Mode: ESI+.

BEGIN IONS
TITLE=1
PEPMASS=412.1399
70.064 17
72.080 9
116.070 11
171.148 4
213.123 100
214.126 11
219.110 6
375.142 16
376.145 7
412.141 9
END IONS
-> Low-mass fragments fit 116.070 C5H10NO2+, 72.080 C4H10N+, 70.064 C4H8N+. Possible markers: 70.064 (proline immonium). No formula scored well. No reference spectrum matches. RT = 1.4 min

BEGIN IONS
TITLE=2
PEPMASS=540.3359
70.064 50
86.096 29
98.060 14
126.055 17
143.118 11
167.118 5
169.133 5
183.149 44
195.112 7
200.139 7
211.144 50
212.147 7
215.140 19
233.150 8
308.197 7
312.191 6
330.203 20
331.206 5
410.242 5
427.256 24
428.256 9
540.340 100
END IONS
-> Ion formula C26H46N5O7+; adduct and structure open. Confidence 0.99. RT = 4.5 min.
Annotated peaks: m/z 70.064 C4H8N+ | m/z 86.096 C5H12N+ | m/z 98.060 C5H8NO+ | m/z 126.055 C6H8NO2+ | m/z 143.118 C7H15N2O+ | m/z 167.118 C9H15N2O+ | m/z 169.133 C9H17N2O+ | m/z 183.149 C10H19N2O+ | m/z 195.112 C10H15N2O2+ | m/z 200.139 C9H18N3O2+ | m/z 215.140 C13H17N3+• | m/z 233.150 C10H21N2O4+ | m/z 308.197 C18H28O4+• | m/z 312.191 C15H26N3O4+ | m/z 410.242 C24H32N3O3+ | m/z 427.256 C25H35N2O4+ | m/z 540.340 C26H46N5O7+ (precursor)

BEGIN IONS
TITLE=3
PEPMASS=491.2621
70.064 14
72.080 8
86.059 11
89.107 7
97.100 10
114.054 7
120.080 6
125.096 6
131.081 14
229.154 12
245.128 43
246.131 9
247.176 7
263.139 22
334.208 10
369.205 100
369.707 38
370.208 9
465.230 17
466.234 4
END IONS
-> Low-mass fragments fit 131.081 C5H11N2O2+, 125.096 C8H13O+, 114.054 C5H8NO2+, 97.100 C7H13+, 89.107 C4H13N2+, 86.059 C4H8NO+, 72.080 C4H10N+, 70.064 C4H8N+. No formula scored well. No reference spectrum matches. RT = 3.8 min

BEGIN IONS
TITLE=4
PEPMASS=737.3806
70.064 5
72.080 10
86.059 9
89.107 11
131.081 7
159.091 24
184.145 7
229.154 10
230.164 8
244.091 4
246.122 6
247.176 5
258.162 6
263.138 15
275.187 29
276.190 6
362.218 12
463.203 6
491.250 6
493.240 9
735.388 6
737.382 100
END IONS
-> Low-mass fragments fit 159.091 C10H11N2+, 131.081 C5H11N2O2+, 89.107 C4H13N2+, 86.059 C4H8NO+, 72.080 C4H10N+, 70.064 C4H8N+. Possible markers: 159.091 (tryptophan immonium), 70.064 (proline immonium). No formula scored well. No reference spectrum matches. RT = 4.4 min

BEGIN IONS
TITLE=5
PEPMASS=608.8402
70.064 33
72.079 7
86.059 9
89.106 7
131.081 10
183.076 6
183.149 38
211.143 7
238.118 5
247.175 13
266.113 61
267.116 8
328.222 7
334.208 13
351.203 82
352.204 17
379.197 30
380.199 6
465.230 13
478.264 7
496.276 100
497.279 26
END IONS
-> Low-mass fragments fit 89.106 C4H13N2+, 86.059 C4H8NO+, 70.064 C4H8N+. Possible markers: 70.064 (proline immonium). No formula scored well. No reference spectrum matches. RT = 4.8 min

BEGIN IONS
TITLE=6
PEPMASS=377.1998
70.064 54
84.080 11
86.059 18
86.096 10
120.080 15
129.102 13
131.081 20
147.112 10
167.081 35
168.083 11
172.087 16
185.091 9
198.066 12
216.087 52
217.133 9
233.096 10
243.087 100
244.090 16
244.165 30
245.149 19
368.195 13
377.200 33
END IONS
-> Low-mass fragments fit 86.096 C5H12N+, 86.059 C4H8NO+, 84.080 C5H10N+, 70.064 C4H8N+. Possible markers: 70.064 (proline immonium). No formula scored well. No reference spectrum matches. RT = 4.0 min

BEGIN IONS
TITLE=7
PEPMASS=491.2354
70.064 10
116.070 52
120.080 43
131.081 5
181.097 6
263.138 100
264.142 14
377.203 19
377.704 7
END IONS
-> Low-mass fragments fit 116.070 C5H10NO2+, 70.064 C4H8N+. Ranked ion formulas (unconfirmed): C25H35N2O8+ (score 0.36, explains 84%). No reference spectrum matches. RT = 2.9 min

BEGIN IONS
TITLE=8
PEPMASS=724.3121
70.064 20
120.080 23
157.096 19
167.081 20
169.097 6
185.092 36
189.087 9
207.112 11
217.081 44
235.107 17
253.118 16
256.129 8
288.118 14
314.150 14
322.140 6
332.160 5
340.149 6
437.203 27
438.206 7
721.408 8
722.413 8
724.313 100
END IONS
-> Ion C31H46N7O13+, likely [M+H]+ of C31H45N7O13; structure open. Confidence 0.89. RT = 3.8 min.
Annotated peaks: m/z 70.064 C4H8N+ | m/z 157.096 C7H13N2O2+ | m/z 167.081 C8H11N2O2+ | m/z 169.097 C8H13N2O2+ | m/z 185.092 C8H13N2O3+ | m/z 189.087 C8H9N6+ | m/z 207.112 C11H15N2O2+ | m/z 235.107 C12H15N2O3+ | m/z 322.140 C16H16N7O+ | m/z 724.313 C31H46N7O13+ (precursor)

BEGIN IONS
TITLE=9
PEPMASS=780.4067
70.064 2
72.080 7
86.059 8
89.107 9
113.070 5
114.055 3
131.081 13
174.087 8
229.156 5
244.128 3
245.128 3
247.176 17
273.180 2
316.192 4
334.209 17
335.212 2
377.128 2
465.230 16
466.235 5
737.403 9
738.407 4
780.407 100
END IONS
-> Ion C31H58N9O14+, likely [M+H]+ of C31H57N9O14; structure open. Confidence 0.74. RT = 4.6 min.
Annotated peaks: m/z 70.064 C4H8N+ | m/z 72.080 C4H10N+ | m/z 86.059 C4H8NO+ | m/z 89.107 C4H13N2+ | m/z 113.070 C5H9N2O+ | m/z 114.055 C5H8NO2+ | m/z 131.081 C5H11N2O2+ | m/z 174.087 C6H12N3O3+ | m/z 244.128 C10H18N3O4+ | m/z 245.128 C14H17N2O2+ | m/z 247.176 C10H23N4O3+ | m/z 316.192 C8H26N7O6+ | m/z 737.403 C30H57N8O13+ (loss of HNCO) | m/z 780.407 C31H58N9O14+ (precursor)

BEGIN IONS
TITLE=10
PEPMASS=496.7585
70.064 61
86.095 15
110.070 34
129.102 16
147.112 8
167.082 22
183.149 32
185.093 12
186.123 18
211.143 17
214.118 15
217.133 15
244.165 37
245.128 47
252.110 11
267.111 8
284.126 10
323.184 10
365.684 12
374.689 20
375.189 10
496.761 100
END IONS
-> Low-mass fragments fit 147.112 C6H15N2O2+, 110.070 C5H8N3+, 86.095 C5H12N+, 70.064 C4H8N+. Possible markers: 110.070 (histidine immonium), 86.095 (leucine or isoleucine immonium), 70.064 (proline immonium). No formula scored well. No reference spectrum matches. RT = 3.9 min

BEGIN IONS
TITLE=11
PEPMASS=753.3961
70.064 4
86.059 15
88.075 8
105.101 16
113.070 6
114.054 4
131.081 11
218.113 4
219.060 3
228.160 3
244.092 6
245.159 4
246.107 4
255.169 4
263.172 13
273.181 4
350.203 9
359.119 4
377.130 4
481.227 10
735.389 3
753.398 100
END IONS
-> Mass differences fit H2O to 735.389. Low-mass fragments fit 131.081 C5H11N2O2+, 114.054 C5H8NO2+, 113.070 C5H9N2O+, 105.101 C4H13N2O+, 88.075 C4H10NO+, 86.059 C4H8NO+, 70.064 C4H8N+. Possible markers: 70.064 (proline immonium). No formula scored well. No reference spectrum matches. RT = 1.4 min

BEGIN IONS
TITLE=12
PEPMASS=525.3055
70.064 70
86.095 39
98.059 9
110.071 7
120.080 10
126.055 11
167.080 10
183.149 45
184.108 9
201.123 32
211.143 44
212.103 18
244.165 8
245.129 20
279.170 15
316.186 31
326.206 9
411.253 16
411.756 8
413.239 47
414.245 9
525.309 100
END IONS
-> Low-mass fragments fit 126.055 C6H8NO2+, 86.095 C5H12N+, 70.064 C4H8N+. Possible markers: 86.095 (leucine or isoleucine immonium), 70.064 (proline immonium). No formula scored well. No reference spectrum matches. RT = 4.1 min

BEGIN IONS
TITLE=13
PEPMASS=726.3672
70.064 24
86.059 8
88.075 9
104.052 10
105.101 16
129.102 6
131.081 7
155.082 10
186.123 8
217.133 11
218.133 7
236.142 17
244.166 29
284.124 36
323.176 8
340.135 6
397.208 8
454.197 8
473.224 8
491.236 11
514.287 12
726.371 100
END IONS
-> Low-mass fragments fit 129.102 C6H13N2O+, 105.101 C4H13N2O+, 88.075 C4H10NO+, 86.059 C4H8NO+, 70.064 C4H8N+. Possible markers: 70.064 (proline immonium). No formula scored well. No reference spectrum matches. RT = 4.5 min

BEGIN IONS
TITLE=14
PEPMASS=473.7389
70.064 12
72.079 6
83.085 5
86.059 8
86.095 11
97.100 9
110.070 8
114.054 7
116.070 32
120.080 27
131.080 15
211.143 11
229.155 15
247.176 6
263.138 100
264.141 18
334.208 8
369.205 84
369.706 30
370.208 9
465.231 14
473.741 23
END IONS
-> Low-mass fragments fit 131.080 C5H11N2O2+, 116.070 C5H10NO2+, 114.054 C5H8NO2+, 110.070 C5H8N3+, 97.100 C7H13+, 86.095 C5H12N+, 86.059 C4H8NO+, 70.064 C4H8N+. No formula scored well. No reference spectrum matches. RT = 3.1 min

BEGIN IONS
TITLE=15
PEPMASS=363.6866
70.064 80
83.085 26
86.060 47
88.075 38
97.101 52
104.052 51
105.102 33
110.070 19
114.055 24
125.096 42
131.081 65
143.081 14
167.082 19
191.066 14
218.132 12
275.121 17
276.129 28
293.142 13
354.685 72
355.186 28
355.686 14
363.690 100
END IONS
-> Low-mass fragments fit 143.081 C6H11N2O2+, 131.081 C5H11N2O2+, 125.096 C8H13O+, 114.055 C5H8NO2+, 110.070 C5H8N3+, 105.102 C4H13N2O+, 97.101 C7H13+, 88.075 C4H10NO+, 86.060 C4H8NO+, 83.085 C6H11+, 70.064 C4H8N+. Possible markers: 110.070 (histidine immonium), 70.064 (proline immonium). No formula scored well. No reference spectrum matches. RT = 4.5 min

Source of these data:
Sample origin: Burkholderia
Instrument: impact
Time: 24 h
Strain: Burkholderia dolosa AU0645
Extract: solid-phase extraction
Medium: LB
Study: Burkholderia trimethoprim LB
Repository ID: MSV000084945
